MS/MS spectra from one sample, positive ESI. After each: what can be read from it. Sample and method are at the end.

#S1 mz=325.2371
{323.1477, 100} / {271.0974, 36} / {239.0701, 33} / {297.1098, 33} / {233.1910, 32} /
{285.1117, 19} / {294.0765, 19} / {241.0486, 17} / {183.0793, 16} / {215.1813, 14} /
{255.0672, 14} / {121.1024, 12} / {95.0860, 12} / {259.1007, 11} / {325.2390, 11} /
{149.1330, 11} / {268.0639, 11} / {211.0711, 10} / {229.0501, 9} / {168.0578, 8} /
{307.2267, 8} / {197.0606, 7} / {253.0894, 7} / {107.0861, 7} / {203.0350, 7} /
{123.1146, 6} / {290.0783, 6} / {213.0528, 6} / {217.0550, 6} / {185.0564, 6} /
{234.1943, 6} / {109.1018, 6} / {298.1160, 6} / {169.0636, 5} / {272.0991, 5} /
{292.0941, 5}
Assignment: Peaks explained: 233.1910 C16H25O+, 149.1330 C11H17+, 95.0860 C7H11+. Best ion formula, uncertain: C19H33O4+. Much of the strong signal is not assigned to this ion. Retention 6.0 min.

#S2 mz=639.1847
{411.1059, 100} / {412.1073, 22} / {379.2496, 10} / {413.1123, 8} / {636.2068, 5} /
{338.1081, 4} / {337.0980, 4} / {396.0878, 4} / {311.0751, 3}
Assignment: Ranked ion formulas (unconfirmed): C28H35N2O13S+ (92% of fragment height). Retention 5.4 min.

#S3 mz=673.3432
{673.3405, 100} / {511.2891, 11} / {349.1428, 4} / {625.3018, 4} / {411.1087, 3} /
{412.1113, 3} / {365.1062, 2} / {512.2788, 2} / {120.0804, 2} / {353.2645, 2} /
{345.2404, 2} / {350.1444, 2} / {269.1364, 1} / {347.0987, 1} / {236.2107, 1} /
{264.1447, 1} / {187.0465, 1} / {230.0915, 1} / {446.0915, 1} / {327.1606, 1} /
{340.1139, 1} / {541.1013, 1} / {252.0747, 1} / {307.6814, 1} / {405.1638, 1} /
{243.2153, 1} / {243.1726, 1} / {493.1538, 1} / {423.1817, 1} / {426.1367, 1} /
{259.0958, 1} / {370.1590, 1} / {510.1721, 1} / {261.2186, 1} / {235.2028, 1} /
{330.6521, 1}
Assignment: Neutral losses: C6H10O5 to 511.2891. Low-mass fragments fit 120.0804 C8H10N+. Often a marker: 120.0804 (phenylalanine immonium); isomers are possible. Retention 5.9 min.

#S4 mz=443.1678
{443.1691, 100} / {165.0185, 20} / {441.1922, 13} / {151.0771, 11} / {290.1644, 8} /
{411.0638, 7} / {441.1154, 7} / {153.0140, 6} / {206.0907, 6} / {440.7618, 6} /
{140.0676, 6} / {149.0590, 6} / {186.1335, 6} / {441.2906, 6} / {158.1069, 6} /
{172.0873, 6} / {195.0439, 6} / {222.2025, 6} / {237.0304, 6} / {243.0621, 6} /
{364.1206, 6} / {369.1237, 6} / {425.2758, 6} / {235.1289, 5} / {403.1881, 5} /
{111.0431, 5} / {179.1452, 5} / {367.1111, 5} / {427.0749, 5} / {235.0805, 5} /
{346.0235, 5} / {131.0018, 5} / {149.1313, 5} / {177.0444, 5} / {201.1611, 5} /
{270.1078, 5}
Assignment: Peaks explained: 243.0621 C12H12NaO4+, 195.0439 C13H7O2+, 165.0185 C8H5O4+, 149.0590 C9H9O2+. Best ion formula, uncertain: C22H28NaO8+. Retention 6.3 min.

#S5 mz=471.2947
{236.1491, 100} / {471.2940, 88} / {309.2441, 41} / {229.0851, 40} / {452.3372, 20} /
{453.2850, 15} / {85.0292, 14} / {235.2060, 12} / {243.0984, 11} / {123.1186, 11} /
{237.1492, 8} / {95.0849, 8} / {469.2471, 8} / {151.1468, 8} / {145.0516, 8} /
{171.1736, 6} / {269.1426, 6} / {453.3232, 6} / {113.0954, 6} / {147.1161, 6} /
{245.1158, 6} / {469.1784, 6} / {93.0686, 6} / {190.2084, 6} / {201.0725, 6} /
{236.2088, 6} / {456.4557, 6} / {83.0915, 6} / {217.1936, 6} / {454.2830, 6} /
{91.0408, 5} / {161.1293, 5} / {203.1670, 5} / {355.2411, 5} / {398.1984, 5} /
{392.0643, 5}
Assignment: The ion at 236.1491 would be the monomer if this is a proton-bound dimer. Neutral losses: H2O to 453.2850. Low-mass fragments fit 147.1161 C11H15+, 95.0849 C7H11+, 85.0292 C4H5O2+. Retention 6.5 min.

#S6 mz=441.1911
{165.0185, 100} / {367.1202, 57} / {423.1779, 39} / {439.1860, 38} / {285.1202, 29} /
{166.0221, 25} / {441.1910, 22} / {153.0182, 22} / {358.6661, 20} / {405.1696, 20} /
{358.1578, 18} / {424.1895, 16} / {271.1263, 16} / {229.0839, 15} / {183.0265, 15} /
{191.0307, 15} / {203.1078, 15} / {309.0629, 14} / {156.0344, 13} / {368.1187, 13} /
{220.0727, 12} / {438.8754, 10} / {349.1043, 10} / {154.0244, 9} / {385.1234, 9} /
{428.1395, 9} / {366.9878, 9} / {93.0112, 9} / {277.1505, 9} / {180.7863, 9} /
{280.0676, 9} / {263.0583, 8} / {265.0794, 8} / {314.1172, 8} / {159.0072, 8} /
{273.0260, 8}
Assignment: Neutral losses: 2 H2O to 405.1696. Main product ions: 405.1696 C25H25O5+, 165.0185 C8H5O4+, 153.0182 C7H5O4+. The ion is C25H29O7+. Retention 5.9 min.

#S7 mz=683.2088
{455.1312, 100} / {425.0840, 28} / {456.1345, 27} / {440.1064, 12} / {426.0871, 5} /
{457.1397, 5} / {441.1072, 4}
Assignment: Ranked ion formulas (unconfirmed): C33H35N2O14+ (97% of fragment height). Retention 5.5 min.

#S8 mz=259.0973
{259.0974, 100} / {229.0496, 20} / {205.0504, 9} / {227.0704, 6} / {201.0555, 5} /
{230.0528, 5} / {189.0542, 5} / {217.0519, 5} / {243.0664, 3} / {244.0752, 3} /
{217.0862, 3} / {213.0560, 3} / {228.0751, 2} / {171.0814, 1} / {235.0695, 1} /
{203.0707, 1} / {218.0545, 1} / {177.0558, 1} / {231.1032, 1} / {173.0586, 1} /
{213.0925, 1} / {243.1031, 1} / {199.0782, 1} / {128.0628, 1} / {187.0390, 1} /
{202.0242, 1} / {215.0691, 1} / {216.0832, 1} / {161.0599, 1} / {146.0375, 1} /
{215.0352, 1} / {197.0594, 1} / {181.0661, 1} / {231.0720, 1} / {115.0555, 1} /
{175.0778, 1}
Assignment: Neutral losses: CH4O to 227.0704, C2H2O to 217.0862, C2H6O to 213.0560. Best ion formula, uncertain: C15H15O4+. This scan alone may not settle the call. (p = 0.82). Retention 6.5 min.
Candidates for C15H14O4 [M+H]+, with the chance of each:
  5-Methoxyseselin, COc1cc2c(c3oc(=O)ccc13)C=CC(C)(C)O2: 0.17
  Alloxanthoxyletin, COc1cc2oc(=O)ccc2c2c1C=CC(C)(C)O2: 0.06
  Ptaeroxylin, CC1=CCc2c(cc3oc(C)cc(=O)c3c2O)OC1: 0.03
  none of these: 0.74

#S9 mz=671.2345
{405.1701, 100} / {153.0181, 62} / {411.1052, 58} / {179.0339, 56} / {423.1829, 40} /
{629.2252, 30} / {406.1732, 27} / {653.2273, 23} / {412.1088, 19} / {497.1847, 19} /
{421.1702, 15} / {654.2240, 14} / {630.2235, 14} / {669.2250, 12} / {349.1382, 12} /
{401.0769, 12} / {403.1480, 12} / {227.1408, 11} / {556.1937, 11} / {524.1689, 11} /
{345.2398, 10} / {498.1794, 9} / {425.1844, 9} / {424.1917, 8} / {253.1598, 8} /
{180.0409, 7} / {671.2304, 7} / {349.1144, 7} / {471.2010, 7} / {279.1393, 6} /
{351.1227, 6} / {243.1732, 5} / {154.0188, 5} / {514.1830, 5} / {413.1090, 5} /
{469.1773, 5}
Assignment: Neutral losses: C2H2O to 629.2252. Ranked ion formulas (unconfirmed): C35H35N4O10+ (93% of fragment height). Retention 5.4 min.

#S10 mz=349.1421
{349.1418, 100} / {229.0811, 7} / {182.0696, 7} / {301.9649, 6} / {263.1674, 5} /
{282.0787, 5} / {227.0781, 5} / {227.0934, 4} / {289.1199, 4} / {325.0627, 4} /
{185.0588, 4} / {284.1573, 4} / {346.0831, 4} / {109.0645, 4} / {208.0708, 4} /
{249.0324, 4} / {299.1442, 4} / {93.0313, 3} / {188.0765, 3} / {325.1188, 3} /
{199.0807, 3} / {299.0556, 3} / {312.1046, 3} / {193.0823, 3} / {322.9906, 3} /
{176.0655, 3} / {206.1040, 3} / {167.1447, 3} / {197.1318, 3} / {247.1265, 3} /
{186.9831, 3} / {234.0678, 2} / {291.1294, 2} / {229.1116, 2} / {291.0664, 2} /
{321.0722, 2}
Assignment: Neutral losses: C2H4O2 to 289.1199. Best ion formula, uncertain: C20H22NaO4+. This scan alone may not settle the call. Retention 5.4 min.

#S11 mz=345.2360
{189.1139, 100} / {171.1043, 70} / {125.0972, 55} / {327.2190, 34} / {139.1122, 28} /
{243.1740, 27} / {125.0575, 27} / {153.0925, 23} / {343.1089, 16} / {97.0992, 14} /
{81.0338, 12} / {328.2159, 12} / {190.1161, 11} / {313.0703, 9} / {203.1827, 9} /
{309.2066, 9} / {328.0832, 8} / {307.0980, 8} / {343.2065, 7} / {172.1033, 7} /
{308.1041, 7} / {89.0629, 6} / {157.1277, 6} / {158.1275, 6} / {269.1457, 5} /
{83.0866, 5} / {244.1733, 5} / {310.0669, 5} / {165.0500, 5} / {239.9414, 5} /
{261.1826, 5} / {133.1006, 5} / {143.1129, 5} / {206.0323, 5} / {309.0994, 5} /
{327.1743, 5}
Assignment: Low-mass fragments fit 139.1122 C9H15O+, 81.0338 C5H5O+. Retention 5.8 min.

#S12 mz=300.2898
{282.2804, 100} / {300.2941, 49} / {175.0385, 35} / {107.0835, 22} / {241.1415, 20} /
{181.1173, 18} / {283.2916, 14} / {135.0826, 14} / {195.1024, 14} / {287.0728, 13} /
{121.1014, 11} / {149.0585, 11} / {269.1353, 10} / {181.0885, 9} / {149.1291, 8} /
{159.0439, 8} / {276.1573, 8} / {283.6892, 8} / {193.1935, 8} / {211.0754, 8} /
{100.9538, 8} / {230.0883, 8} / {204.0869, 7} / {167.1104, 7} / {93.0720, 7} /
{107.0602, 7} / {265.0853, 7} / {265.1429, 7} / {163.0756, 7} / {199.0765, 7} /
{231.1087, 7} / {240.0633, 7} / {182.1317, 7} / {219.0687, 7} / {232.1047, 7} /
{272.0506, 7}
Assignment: Main product ions: 282.2804 C18H36NO+, 121.1014 C9H13+. The ion is C18H38NO2+. Retention 6.4 min.

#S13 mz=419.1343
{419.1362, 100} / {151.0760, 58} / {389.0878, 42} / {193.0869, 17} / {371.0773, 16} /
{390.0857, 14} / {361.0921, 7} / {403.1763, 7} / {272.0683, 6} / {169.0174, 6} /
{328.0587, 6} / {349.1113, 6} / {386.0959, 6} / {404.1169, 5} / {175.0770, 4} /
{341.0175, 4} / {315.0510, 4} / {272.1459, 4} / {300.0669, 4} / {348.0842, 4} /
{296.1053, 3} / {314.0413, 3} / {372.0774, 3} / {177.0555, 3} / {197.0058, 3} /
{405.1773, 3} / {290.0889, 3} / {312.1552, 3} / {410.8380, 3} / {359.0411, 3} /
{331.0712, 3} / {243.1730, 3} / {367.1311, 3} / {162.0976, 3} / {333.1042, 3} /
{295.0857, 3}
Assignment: Low-mass fragments fit 151.0760 C9H11O2+. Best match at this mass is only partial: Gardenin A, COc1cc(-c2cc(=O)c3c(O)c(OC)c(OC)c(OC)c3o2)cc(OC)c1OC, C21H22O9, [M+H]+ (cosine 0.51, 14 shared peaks). Retention 6.3 min.

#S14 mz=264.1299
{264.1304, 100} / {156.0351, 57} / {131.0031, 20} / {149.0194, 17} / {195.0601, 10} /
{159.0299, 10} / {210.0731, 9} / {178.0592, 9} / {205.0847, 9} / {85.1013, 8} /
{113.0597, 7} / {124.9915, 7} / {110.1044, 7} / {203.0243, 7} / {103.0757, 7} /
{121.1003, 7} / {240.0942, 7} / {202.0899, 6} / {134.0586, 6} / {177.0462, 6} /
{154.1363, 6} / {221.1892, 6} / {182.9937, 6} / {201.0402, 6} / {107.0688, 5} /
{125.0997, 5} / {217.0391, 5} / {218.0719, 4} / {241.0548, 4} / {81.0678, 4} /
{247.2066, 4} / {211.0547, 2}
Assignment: Low-mass fragments fit 113.0597 C6H9O2+. Retention 6.5 min.

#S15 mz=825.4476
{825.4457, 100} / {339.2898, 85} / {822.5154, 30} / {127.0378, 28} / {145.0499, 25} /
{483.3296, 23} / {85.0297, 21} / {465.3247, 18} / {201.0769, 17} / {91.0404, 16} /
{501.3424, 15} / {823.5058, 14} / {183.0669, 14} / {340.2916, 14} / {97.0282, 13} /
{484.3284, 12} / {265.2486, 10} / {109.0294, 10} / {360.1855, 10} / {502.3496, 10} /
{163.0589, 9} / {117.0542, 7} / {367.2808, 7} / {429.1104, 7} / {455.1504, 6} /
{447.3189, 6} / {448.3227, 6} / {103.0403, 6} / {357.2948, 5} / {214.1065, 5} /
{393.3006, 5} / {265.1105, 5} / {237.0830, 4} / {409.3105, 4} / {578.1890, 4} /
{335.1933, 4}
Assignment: Neutral losses: C12H20O10 to 501.3424. Low-mass fragments fit 117.0542 C5H9O3+. Retention 6.7 min.

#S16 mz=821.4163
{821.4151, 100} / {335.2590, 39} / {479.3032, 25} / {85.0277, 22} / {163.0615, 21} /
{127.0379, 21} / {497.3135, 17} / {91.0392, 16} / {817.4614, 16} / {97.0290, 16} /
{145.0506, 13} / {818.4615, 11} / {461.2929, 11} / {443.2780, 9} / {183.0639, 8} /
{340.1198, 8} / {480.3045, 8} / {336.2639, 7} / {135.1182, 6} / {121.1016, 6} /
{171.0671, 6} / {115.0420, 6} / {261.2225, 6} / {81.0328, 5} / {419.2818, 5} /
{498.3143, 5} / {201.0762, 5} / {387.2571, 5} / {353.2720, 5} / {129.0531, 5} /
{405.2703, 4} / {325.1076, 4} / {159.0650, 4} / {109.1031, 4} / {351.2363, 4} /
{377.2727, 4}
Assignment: Best ion formula, uncertain: C39H65O18+. This scan alone may not settle the call. Retention 5.8 min.

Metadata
Sample origin: Citrus sinensis
MS platform: maXis 4G
Preparation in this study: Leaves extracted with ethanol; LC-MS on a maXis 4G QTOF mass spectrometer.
Material: leaf
Method: maXis 4G LC-MS
Extract: ethanol
Title: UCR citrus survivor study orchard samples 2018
